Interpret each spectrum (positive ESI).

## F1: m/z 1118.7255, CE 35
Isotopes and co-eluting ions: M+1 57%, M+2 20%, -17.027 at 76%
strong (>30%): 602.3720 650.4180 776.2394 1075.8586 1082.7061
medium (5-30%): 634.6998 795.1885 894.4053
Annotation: Ion formula probably C60H96N9O11+. Another ion of the same compound would help confirm this. Much of the strong signal is not assigned to this ion. Retention time: 41.2 min.

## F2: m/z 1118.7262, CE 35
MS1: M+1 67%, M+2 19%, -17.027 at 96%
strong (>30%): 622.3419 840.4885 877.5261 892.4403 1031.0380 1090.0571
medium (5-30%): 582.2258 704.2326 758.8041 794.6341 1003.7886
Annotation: Ion formula probably C60H96N9O11+. Another ion of the same compound would help confirm this. Much of the strong signal is not assigned to this ion. Retention time: 41.2 min.

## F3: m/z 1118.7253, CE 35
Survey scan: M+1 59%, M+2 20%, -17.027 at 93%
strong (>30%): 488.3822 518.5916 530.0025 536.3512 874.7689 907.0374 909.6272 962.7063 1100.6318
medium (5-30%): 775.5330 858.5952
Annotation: Ion formula probably C60H96N9O11+. Another ion of the same compound would help confirm this. Retention time: 41.3 min.

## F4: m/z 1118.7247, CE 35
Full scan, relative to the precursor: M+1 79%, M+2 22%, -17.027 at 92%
strong (>30%): 450.3755 602.6444 666.2444 [C32H36N5O11+] 1090.0791 1091.7012
medium (5-30%): 668.3348
Annotation: Ion formula probably C60H96N9O11+. Another ion of the same compound would help confirm this. Retention time: 41.3 min.

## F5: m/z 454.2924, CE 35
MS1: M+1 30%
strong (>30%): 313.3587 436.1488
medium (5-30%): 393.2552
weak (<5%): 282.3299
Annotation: Ion formula probably C21H45NO7P+. This scan alone may not settle the call. Much of the strong signal is not assigned to this ion. Retention time: 41.3 min.

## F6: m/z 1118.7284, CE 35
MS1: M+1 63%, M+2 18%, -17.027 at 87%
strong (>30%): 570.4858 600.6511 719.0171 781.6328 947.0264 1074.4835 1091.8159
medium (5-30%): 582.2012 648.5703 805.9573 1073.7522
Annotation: Ion formula probably C60H96N9O11+. Another ion of the same compound would help confirm this. Much of the strong signal is not assigned to this ion. Retention time: 41.3 min.

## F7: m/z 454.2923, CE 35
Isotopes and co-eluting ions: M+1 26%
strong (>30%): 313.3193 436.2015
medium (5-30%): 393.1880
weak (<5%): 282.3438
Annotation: Ion formula probably C21H45NO7P+. This scan alone may not settle the call. Much of the strong signal is not assigned to this ion. Retention time: 41.4 min.

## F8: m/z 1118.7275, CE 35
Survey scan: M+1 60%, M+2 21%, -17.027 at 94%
strong (>30%): 827.5404 962.5469
medium (5-30%): 519.4352 587.1301 624.4911 736.3290 [C36H46N7O10+] 1086.7111 1100.8486
Annotation: Ion formula probably C60H96N9O11+. Another ion of the same compound would help confirm this. Retention time: 41.4 min.

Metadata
Species named by the depositors: Brassica oleracea var. capitata
MS platform: LTQ-FT (Thermo Fisher Scientific)
Run details: cultivar: Teruyoshi; organism: Brassica oleracea var. capitata; tissue: leaf
Title: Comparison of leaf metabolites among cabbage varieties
